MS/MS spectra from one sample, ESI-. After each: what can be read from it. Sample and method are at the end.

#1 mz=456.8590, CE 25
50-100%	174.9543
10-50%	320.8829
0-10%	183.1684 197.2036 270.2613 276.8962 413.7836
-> Reads as inorganic or metal-containing ion. Confidence 0.80. It comes off at 449 s.

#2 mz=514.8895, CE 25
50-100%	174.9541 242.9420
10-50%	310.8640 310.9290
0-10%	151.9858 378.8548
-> Reads as inorganic or metal-containing ion. Confidence 0.80. It comes off at 449 s.

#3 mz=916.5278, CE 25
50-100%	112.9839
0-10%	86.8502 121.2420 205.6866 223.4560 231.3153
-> Ion formula probably C48H80NNaO12P-. Another ion of the same compound would help confirm this. Confidence 0.82. It comes off at 465 s.
Peak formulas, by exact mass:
m/z 112.9839 C2H2NaO4-

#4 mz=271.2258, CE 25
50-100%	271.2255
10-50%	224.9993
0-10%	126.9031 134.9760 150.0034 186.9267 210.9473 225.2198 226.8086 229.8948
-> Ion formula probably C16H31O3-. It comes off at 475 s.

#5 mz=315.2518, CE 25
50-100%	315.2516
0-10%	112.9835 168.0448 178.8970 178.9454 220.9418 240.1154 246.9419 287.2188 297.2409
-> Ion formula probably C18H35O4-. This scan alone may not settle the call. It comes off at 459 s.

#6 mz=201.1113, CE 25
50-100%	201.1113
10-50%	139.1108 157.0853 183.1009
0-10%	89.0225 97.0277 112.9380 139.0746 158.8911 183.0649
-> Ion formula probably C10H17O4-. Confidence 0.69. It comes off at 476 s.
Peak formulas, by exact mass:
m/z 201.1113 precursor
m/z 183.1009 C10H15O3- (H2O lost)
m/z 157.0853 C8H13O3- (C2H4O lost)
m/z 139.1108 C9H15O- (CH2O3 lost)
m/z 139.0746 C8H11O2- (C2H6O2 lost)
m/z 97.0277 C5H5O2-

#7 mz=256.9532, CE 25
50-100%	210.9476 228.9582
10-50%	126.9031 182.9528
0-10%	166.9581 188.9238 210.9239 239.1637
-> Reads as inorganic or metal-containing ion. Confidence 0.80. It comes off at 454 s.

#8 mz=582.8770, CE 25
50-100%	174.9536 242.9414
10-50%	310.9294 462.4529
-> Reads as inorganic or metal-containing ion. Confidence 0.80. It comes off at 469 s.

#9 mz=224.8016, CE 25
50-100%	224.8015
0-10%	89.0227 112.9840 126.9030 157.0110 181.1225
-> Reads as inorganic or metal-containing ion. This scan alone may not settle the call. Confidence 0.78. It comes off at 457 s.

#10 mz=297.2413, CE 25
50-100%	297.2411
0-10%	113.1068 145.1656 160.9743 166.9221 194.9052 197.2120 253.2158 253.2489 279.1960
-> Ion formula probably C18H33O3-. This scan alone may not settle the call. It comes off at 479 s.

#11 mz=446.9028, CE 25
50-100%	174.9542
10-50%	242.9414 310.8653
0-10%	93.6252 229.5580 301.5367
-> Reads as inorganic or metal-containing ion. Confidence 0.80. It comes off at 464 s.

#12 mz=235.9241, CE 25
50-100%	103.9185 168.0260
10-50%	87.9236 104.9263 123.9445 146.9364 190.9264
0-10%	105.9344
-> Reads as inorganic or metal-containing ion. Confidence 0.80. It comes off at 462 s.

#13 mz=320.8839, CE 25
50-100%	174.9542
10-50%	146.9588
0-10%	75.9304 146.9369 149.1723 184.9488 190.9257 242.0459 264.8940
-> Reads as inorganic or metal-containing ion. Confidence 0.80. It comes off at 459 s.

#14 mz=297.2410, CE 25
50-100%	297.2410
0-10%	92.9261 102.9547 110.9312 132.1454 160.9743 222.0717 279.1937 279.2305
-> Ion formula probably C18H33O3-. It comes off at 455 s.

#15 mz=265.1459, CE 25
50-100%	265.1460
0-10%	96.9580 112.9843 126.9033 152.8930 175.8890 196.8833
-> Reads as inorganic or metal-containing ion. Confidence 0.80. It comes off at 471 s.

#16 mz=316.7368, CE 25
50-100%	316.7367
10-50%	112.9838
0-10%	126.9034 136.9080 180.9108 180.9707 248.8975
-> Reads as inorganic or metal-containing ion. Confidence 0.80. It comes off at 449 s.

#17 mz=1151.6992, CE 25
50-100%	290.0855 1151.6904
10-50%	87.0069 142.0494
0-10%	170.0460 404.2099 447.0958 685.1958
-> Ion C57H103N2O21-, likely [M-H]- of C57H104N2O21; structure open. Likely class: Sphingolipids. Confidence 0.91. It comes off at 450 s.
Peak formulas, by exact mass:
m/z 1151.6904 precursor
m/z 404.2099 C15H34NO11-
m/z 290.0855 C11H16NO8-
m/z 142.0494 C6H8NO3-
Ranked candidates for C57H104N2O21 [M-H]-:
GM3 d18:1/16:0, CCCCCCCCCCCCCC=CC(O)C(COC1OC(CO)C(OC2OC(CO)C(O)C(OC3(C(=O)O)CC(O)C(NC(C)=O)C(C(O)C(O)CO)O3)C2O)C(O)C1O)NC(=O)CCCCCCCCCCCCCCC 0.30
GM3 d20:1/14:0, CCCCCCCCCCCCCCCC=CC(O)C(COC1OC(CO)C(OC2OC(CO)C(O)C(OC3(C(=O)O)CC(O)C(NC(C)=O)C(C(O)C(O)CO)O3)C2O)C(O)C1O)NC(=O)CCCCCCCCCCCCC 0.10
CCCCCCCCCCCCCCC=CC(O)C(COC1OC(CO)C(OC2OC(CO)C(O)C(OC3(C(=O)O)CC(O)C(NC(C)=O)C(C(O)C(O)CO)O3)C2O)C(O)C1O)NC(=O)CCCCCCCCCCCCCC 0.03
CCCCCCCCCC=CC(O)C(COC1OC(CO)C(OC2OC(CO)C(O)C(OC3(C(=O)O)CC(O)C(NC(C)=O)C(C(O)C(O)CO)O3)C2O)C(O)C1O)NC(=O)CCCCCCCCCCCCCCCCCCC 0.03
none of these 0.54

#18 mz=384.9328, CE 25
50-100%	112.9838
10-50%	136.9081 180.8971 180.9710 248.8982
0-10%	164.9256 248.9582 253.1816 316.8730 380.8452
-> Reads as inorganic or metal-containing ion. Confidence 0.80. It comes off at 467 s.

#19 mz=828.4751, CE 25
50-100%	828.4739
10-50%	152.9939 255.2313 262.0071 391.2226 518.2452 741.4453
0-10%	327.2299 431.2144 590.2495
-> Tentatively the lipid PS 38:6 (C44H74NO10P, [M+Na-2H]-). Another ion of the same compound would help confirm this. Confidence 0.61. It comes off at 463 s.
Peak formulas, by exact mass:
m/z 828.4739 precursor
m/z 741.4453 C43H66O8P- (CH6NNaO2 lost)
m/z 590.2495 C30H41NO9P-
m/z 518.2452 C22H42NNaO9P-
m/z 431.2144 C19H37NaO7P-
m/z 327.2299 C22H31O2-
m/z 262.0071 C6H10NNaO7P-
m/z 255.2313 C16H31O2-

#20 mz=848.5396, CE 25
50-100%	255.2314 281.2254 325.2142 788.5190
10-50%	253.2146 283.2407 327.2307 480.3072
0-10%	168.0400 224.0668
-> Tentatively the lipid PC 38:7 (C46H78NO8P, [M+HCOO]-). Confidence 0.60. It comes off at 483 s.
Peak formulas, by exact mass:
m/z 788.5190 C45H75NO8P- (C2H4O2 lost)
m/z 327.2307 C22H31O2-
m/z 325.2142 C22H29O2-
m/z 283.2407 C21H31-
m/z 281.2254 C21H29-
m/z 255.2314 C16H31O2-
m/z 253.2146 C16H29O2-
m/z 224.0668 C7H15NO5P-

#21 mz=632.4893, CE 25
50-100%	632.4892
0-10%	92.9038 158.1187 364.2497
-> Ion formula probably C35H70NO6S-. Confidence 0.70. It comes off at 462 s.
Peak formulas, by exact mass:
m/z 632.4892 precursor
m/z 364.2497 C18H38NO4S-
Ranked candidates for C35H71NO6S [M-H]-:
CCCCCCCCCCCCCCCC(O)C(=O)NC(CS(=O)(=O)O)C(O)CCCCCCCCCCCCCCC 0.11
CCCCCCCCCCCCCCCCCC(O)C(=O)NC(CS(=O)(=O)O)C(O)CCCCCCCCCCCCC 0.04
none of these 0.85

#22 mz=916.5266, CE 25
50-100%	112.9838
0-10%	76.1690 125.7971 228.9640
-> Ion formula probably C48H80NNaO12P-. Another ion of the same compound would help confirm this. Confidence 0.89. It comes off at 480 s.
Peak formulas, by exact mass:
m/z 112.9838 C2H2NaO4-

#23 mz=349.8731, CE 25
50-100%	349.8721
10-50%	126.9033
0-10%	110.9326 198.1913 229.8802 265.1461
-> Reads as inorganic or metal-containing ion. Confidence 0.65. It comes off at 466 s.

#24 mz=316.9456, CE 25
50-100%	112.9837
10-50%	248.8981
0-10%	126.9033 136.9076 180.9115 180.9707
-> Reads as inorganic or metal-containing ion. Confidence 0.80. The spectrum may be mixed. It comes off at 463 s.

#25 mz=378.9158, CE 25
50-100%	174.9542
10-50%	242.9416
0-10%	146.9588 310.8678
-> Reads as inorganic or metal-containing ion. Confidence 0.80. It comes off at 467 s.

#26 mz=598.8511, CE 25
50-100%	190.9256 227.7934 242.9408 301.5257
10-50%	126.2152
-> Reads as inorganic or metal-containing ion. This scan alone may not settle the call. Confidence 0.78. It comes off at 449 s.

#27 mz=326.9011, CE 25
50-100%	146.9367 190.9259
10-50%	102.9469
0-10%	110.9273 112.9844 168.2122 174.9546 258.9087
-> Reads as inorganic or metal-containing ion. Confidence 0.80. It comes off at 468 s.

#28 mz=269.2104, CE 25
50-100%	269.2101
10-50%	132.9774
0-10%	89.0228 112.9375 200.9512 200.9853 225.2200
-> Ion formula C16H29O3-; adduct and structure open. This scan alone may not settle the call. It comes off at 451 s.

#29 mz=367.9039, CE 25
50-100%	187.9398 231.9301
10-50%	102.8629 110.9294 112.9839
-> Reads as inorganic or metal-containing ion. Confidence 0.80. It comes off at 459 s.

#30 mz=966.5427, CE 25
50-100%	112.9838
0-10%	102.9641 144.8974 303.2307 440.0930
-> Ion formula probably C52H82NNaO12P-. Another ion of the same compound would help confirm this. Confidence 0.87. It comes off at 456 s.
Peak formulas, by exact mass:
m/z 112.9838 C2H2NaO4-

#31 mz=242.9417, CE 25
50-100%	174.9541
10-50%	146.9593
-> Reads as inorganic or metal-containing ion. This scan alone may not settle the call. Confidence 0.78. It comes off at 465 s.

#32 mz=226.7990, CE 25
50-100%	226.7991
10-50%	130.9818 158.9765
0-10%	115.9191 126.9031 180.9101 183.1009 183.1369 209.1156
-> Reads as inorganic or metal-containing ion. Confidence 0.80. The spectrum may be mixed. It comes off at 480 s.

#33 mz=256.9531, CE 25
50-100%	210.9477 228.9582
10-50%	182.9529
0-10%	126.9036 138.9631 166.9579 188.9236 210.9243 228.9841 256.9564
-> Reads as inorganic or metal-containing ion. Confidence 0.80. It comes off at 482 s.

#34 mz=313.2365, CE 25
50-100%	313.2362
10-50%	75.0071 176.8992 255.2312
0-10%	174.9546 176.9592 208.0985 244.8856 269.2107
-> Ion formula probably C18H33O4-. It comes off at 468 s.

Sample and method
Organism: Mus musculus
Acquired on: Thermo Q Exactive Plus Orbitrap
Study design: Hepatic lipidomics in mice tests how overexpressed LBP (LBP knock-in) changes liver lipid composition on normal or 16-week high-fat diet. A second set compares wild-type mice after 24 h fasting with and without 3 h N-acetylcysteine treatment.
Time: 16 weeks
Genotype: wild type
Method: negative mode, reversed phase C18
Material: liver
Treatment: high-fat diet
Project: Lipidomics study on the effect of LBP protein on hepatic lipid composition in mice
